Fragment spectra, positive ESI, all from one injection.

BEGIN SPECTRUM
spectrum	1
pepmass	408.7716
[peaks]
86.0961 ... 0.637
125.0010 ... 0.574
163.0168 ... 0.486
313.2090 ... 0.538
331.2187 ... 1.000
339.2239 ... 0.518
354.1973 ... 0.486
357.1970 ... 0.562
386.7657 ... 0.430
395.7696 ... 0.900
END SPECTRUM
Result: Fragments with one fitting formula: 86.0961 C5H12N+. Retention 13.3 min.

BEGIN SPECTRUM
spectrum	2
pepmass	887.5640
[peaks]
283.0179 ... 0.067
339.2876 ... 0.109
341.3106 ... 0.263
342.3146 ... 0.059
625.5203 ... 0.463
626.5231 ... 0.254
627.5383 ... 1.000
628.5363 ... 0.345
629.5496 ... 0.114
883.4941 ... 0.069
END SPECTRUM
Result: Best ion formula, uncertain: C47H84O13P+. Likely class: Glycerophospholipids. Estimated probability 0.76. Retention 13.2 min.
Peaks:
629.5496 = C41H73O4+
626.5231 = C41H70O4+•
625.5203 = C41H69O4+
339.2876 = C21H39O3+

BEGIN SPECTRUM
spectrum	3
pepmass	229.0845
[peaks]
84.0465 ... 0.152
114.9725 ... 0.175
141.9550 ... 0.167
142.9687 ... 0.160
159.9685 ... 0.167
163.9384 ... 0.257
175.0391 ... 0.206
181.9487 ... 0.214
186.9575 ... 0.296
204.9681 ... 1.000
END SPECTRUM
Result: Best ion formula, uncertain: C14H13O3+. This scan alone may not settle the call. Some main peaks are unassigned, so the spectrum may be mixed. Retention 14.5 min.

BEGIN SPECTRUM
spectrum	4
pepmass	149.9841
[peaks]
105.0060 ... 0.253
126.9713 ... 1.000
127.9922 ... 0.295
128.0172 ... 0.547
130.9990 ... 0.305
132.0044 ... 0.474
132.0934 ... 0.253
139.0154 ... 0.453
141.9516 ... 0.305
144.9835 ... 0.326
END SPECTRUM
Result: Unknown. Retention 13.7 min.

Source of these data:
Organism: Mus musculus
Acquired on: maXis
Study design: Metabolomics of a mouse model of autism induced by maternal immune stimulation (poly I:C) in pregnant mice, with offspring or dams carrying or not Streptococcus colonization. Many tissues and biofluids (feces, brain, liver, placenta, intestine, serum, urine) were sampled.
Sample metadata: material: fetal liver; treatment: poly I:C, Streptococcus
Study: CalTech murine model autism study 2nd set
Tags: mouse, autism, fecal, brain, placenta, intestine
